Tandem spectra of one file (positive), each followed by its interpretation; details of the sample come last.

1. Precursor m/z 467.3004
145.1002:65[C11H13+] 157.1001:54[C12H13+] 159.1162:65[C12H15+] 161.1322:76[C12H17+] 171.1160:78[C13H15+] 173.1309:86[C13H17+] 183.1150:39[C14H15+] 185.1310:52[C14H17+] 187.1463:100[C14H19+] 191.1049:41[C12H15O2+] 197.1311:53[C15H17+] 199.1110:47[C14H15O+] 213.1633:65[C16H21+] 233.1525:89[C15H21O2+] 243.1363:62[C16H19O2+] 245.1522:47[C16H21O2+] 257.1520:47 301.2509:70[C21H33O+] 303.1581:40 313.2141:44 361.2712:48[C23H37O3+] 389.2717:39[C24H37O4+ (C2H6O3 lost)]
Assignment: Ion formula probably C26H43O7+. Confidence 0.59. RT 5.5 min.

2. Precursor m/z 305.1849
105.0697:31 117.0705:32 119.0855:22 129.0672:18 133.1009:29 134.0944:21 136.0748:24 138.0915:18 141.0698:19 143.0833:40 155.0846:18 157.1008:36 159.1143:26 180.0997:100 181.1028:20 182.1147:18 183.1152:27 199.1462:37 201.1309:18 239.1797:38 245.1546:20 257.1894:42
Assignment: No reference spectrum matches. No confident formula. RT 5.5 min.

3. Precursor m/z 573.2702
130.0648:100[C9H8N+] 131.0692:14 166.0852:4 180.1004:8 259.1081:7[C14H15N2O3+] 273.1216:6 301.1171:11 317.1104:5[C16H17N2O5+] 319.1281:19[C16H19N2O5+] 320.1302:6 366.1842:3 384.1913:11[C21H26N3O4+] 398.2064:6[C22H28N3O4+] 408.1929:7 426.2009:31 427.2017:11 444.2127:99 445.2150:28 446.2180:7 536.1044:5 554.1144:5
Assignment: Ion formula probably C32H37N4O6+. Confidence 0.61. RT 5.5 min.

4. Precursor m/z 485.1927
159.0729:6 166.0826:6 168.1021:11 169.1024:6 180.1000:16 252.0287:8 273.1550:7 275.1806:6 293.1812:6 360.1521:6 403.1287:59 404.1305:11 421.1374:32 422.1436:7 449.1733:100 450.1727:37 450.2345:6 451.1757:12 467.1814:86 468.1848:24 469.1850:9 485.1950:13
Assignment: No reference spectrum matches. Candidate ion formulas, none certain: C23H29ClF3N4O2+, score 0.15. Mass differences fit H2O to 467.1814, 2 H2O to 449.1733. RT 5.6 min.

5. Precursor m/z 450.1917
107.0495:19[C7H7O+] 110.0717:5 128.0710:4 133.0648:57[C9H9O+] 134.0675:4 136.0396:9[C7H6NO2+] 154.0478:5 156.0756:6 161.0456:4[C6H9O5+] 161.1320:4 180.1015:3 240.1043:4[C15H14NO2+] 268.0971:52[C16H14NO3+] 269.1005:13 286.1074:100[C16H16NO4+] 287.1084:18 288.1128:4 325.1550:11 326.1588:4 327.1361:4 430.3314:22 431.3372:8
Assignment: Ion formula probably C26H28NO6+. Confidence 0.76. RT 5.6 min.

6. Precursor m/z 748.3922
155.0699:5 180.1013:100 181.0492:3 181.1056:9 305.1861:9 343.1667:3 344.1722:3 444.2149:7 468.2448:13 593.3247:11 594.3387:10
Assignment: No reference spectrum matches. Candidate ion formulas, none certain: C39H58NO13+, score 0.10. RT 5.6 min.

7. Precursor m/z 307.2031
108.0808:5[C7H10N+] 122.0969:74[C8H12N+] 123.1001:6 126.0920:5[C7H12NO+] 136.1127:5[C9H14N+] 164.1066:17[C10H14NO+] 165.0920:3 182.1183:100[C10H16NO2+] 183.1213:12 247.1806:17[C15H23N2O+ (C2H4O2 lost)]
Assignment: Ion formula probably C17H27N2O3+. Confidence 0.51. RT 5.7 min.

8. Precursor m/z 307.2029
105.0695:3 107.0723:3 108.0814:4[C7H10N+] 109.0885:5 122.0974:82[C8H12N+] 123.1003:7 126.0914:7[C7H12NO+] 136.1122:4[C9H14N+] 164.1071:17[C10H14NO+] 182.1180:100[C10H16NO2+] 183.1205:10 247.1801:18[C15H23N2O+ (C2H4O2 lost)]
Assignment: Ion formula probably C17H27N2O3+. Confidence 0.51. RT 5.8 min.

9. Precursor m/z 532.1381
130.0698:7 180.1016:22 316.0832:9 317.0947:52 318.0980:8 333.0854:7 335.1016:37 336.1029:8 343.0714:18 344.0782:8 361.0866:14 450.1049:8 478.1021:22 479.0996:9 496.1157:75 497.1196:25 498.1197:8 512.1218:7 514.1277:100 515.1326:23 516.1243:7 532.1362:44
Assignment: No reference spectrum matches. Candidate ion formulas, none certain: C30H23NNaO7+, score 0.47. Mass differences fit H2O to 514.1277, 2 H2O to 496.1157. RT 5.8 min.

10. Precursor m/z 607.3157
124.0766:7[C7H10NO+] 180.1023:100[C10H14NO2+] 181.1053:15 182.0822:4 303.1705:43[C17H23N2O3+] 304.1752:8 317.1498:3 482.2318:4
Assignment: Ion C33H43N4O7+, likely [M+H]+ of C33H42N4O7; structure open. Likely class: Tetrapyrroles and derivatives. Confidence 0.89. RT 5.8 min.

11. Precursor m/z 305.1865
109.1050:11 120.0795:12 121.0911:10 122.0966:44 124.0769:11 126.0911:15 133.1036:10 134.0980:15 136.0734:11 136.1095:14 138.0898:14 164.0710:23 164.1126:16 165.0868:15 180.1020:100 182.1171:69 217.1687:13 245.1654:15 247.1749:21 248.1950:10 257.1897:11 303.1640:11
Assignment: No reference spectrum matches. No confident formula. Mass differences fit C2H4O2 to 245.1654. RT 5.8 min.

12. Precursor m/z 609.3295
124.0770:4 168.1008:4 180.1022:100[C10H14NO2+] 181.1049:12 182.0835:6 232.0883:4[C15H10N3+] 293.1923:5[C21H25O+] 303.1708:31[C17H23N2O3+] 304.1768:7 317.1528:8 366.1105:5[C19H16N3O5+] 384.1212:5[C19H18N3O6+] 484.2406:6[C26H34N3O6+] 589.1423:3 590.1483:3 607.2834:3 609.3209:4
Assignment: Ion C33H45N4O7+, likely [M+H]+ of C33H44N4O7; structure open. Likely class: Tetrapyrroles and derivatives. Confidence 0.83. RT 5.8 min.
Ranked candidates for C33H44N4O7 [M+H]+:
  CCC1=C(C)C(Cc2[nH]c(Cc3[nH]c(CC4NC(=O)C(C)=C4CCO)c(C)c3CCC(=O)O)c(CCC(=O)O)c2C)NC1=O, p=30%
  CC=C1C(=O)NC(Cc2[nH]c(Cc3[nH]c(=CC4NC(=O)C(C)C4CC)c(=CO)c3CCC(=O)O)c(CCC(=O)O)c2C)C1C, p=4%
  CCC1C(=O)NC(Cc2[nH]c(Cc3[nH]c(C=C4NC(=O)C(C)C4CC)c(C)c3CCC(=O)O)c(CCC(=O)O)c2C)C1=CO, p=4%
  none of these, p=62%

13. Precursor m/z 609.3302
124.0756:14[C7H10NO+] 164.0697:4[C9H10NO2+] 180.1021:100[C10H14NO2+] 181.1052:12 182.0804:5[C9H12NO3+] 182.1074:3 287.1399:4 303.1713:42 304.1718:14 305.1763:3 317.1457:4[C12H21N4O6+] 361.1730:4 366.1042:3 384.1176:6[C19H18N3O6+] 484.2438:12
Assignment: Ion C33H45N4O7+, likely [M+H]+ of C33H44N4O7; structure open. Likely class: Tetrapyrroles and derivatives. Confidence 0.84. RT 5.9 min.
Ranked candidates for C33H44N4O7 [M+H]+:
  CCC1=C(C)C(Cc2[nH]c(Cc3[nH]c(CC4NC(=O)C(C)=C4CCO)c(C)c3CCC(=O)O)c(CCC(=O)O)c2C)NC1=O, p=30%
  CC=C1C(=O)NC(Cc2[nH]c(Cc3[nH]c(=CC4NC(=O)C(C)C4CC)c(=CO)c3CCC(=O)O)c(CCC(=O)O)c2C)C1C, p=4%
  CCC1C(=O)NC(Cc2[nH]c(Cc3[nH]c(C=C4NC(=O)C(C)C4CC)c(C)c3CCC(=O)O)c(CCC(=O)O)c2C)C1=CO, p=4%
  none of these, p=62%

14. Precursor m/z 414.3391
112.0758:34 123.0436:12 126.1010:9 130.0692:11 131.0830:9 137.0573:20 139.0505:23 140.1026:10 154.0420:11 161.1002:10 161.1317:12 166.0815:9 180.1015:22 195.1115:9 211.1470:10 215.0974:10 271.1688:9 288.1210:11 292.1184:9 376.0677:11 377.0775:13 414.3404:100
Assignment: Ion formula probably C27H44NO2+. This scan alone may not settle the call. RT 5.9 min.

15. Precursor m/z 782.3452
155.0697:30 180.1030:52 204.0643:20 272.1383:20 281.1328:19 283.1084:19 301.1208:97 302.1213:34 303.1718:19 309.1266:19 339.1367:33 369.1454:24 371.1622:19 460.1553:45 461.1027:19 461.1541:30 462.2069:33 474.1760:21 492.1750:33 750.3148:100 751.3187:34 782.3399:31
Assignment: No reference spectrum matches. No confident formula. Mass differences fit CH4O to 750.3148. RT 5.9 min.

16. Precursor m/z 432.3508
112.0766:23[C6H10NO+] 124.1111:4[C8H14N+] 140.1053:3 161.1319:6[C12H17+] 207.1146:8 255.2126:4 273.2215:6[C19H29O+] 414.3401:100[C27H44NO2+ (H2O lost)] 415.3418:30 416.3483:5
Assignment: Tentatively CC1CNC2C(C)C3C(CC4C5CCC6CC(O)CCC6(C)C5CCC43C)OC2(O)C1 or a related isomer (C27H45NO3, [M+H]+). Confidence 0.51. RT 5.9 min.
Ranked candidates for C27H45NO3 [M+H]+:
  CC1CNC2C(C)C3C(CC4C5CCC6CC(O)CCC6(C)C5CCC43C)OC2(O)C1, p=35%
  CC1CNC2(CC1O)OC1CC3C4CCC5CC(O)CCC5(C)C4CCC3(C)C1C2C, p=6%
  Peimine, CC1CCC2N(C1)CC1C3CC4C(CC(O)C5CC(O)CCC54C)C3CCC1C2(C)O, p=3%
  none of these, p=56%

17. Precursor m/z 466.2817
95.0893:19 105.0700:20[C8H9+] 108.0432:18[C6H6NO+] 125.0955:62[C8H13O+] 135.1144:22 136.0405:100[C7H6NO2+] 137.0421:26 147.1196:19 151.1113:34[C10H15O+] 154.0501:90[C7H8NO3+] 161.1317:48[C12H17+] 171.1006:36[C9H15O3+] 180.1026:28[C10H14NO2+] 191.1048:20[C12H15O2+] 193.0472:24 193.0648:18[C14H9O+] 275.1846:18[C14H27O5+] 277.2161:27[C18H29O2+] 287.2021:18[C19H27O2+] 299.1767:19 315.0902:24 374.2032:18
Assignment: Ion formula probably C25H40NO7+. This scan alone may not settle the call. Confidence 0.74. RT 5.9 min.

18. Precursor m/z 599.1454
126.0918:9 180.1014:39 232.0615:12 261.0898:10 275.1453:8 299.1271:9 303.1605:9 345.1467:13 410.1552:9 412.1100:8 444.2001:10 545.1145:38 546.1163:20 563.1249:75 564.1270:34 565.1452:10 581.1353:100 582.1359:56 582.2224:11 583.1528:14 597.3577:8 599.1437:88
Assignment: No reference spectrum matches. Candidate ion formulas, none certain: C35H23N2O8+, score 0.10. Mass differences fit H2O to 581.1353, 2 H2O to 563.1249, 3 H2O to 545.1145. RT 6.0 min.

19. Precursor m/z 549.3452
180.1019:3 299.1750:55 300.1831:100 301.1891:32 302.1919:5 424.2593:26 425.2662:23[C27H37O4+] 426.2722:15[C25H36N3O3+] 427.2761:5 549.3448:39[precursor]
Assignment: Ion C32H45N4O4+, likely [M+H]+ of C32H44N4O4; structure open. This scan alone may not settle the call. Confidence 0.74. RT 6.0 min.

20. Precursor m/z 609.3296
124.0759:8[C7H10NO+] 134.0997:3 138.0903:3 168.1010:5[C9H14NO2+] 180.1017:100[C10H14NO2+] 181.1048:7 182.0789:8 287.1400:4 303.1692:24 304.1786:7 305.1855:4 317.1549:4 482.2269:4[C26H32N3O6+] 484.2455:11 485.2484:3
Assignment: Ion C33H45N4O7+, likely [M+H]+ of C33H44N4O7; structure open. This scan alone may not settle the call. Confidence 0.81. RT 6.1 min.
Ranked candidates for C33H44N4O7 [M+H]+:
  CCC1=C(C)C(Cc2[nH]c(Cc3[nH]c(CC4NC(=O)C(C)=C4CCO)c(C)c3CCC(=O)O)c(CCC(=O)O)c2C)NC1=O, p=25%
  CC=C1C(=O)NC(Cc2[nH]c(Cc3[nH]c(=CC4NC(=O)C(C)C4CC)c(=CO)c3CCC(=O)O)c(CCC(=O)O)c2C)C1C, p=3%
  CCC1C(=O)NC(Cc2[nH]c(Cc3[nH]c(C=C4NC(=O)C(C)C4CC)c(C)c3CCC(=O)O)c(CCC(=O)O)c2C)C1=CO, p=3%
  none of these, p=69%

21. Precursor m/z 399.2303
107.0497:30[C7H7O+] 108.0816:22[C7H10N+] 126.0917:4 150.0918:20[C9H12NO+] 166.0872:4 168.1026:100[C9H14NO2+] 169.1060:9 214.1225:4 233.1652:4 274.1442:16[C16H20NO3+] 275.1752:9[C16H23N2O2+] 293.1865:14[C16H25N2O3+]
Assignment: Ion C23H31N2O4+, likely [M+H]+ of C23H30N2O4; structure open. Confidence 0.85. RT 6.1 min.

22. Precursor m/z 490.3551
121.0658:8[C8H9O+] 147.1147:7 159.1171:5[C12H15+] 161.0965:10[C11H13O+] 161.1340:28[C12H17+] 162.1337:6 165.0910:6[C10H13O2+] 178.1227:8[C11H16NO+] 255.2111:18[C19H27+] 273.2220:48[C19H29O+] 274.2250:14 383.2949:29[C26H39O2+] 384.2997:11 401.3086:6 412.3217:30[C27H42NO2+ (C2H6O3 lost)] 413.3252:13 430.3332:100[C27H44NO3+ (C2H4O2 lost)] 431.3375:22 432.3431:6 472.3438:13[C29H46NO4+ (H2O lost)] 473.3483:7 490.3546:42[precursor]
Assignment: Ion formula probably C29H48NO5+. This scan alone may not settle the call. Confidence 0.75. RT 6.1 min.

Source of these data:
Organism: Homo sapiens
Instrument: maXis
Study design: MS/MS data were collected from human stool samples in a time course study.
This injection: method: maXis instrument, MS/MS; material: stool
Title: Human Stool Study from Human Stool
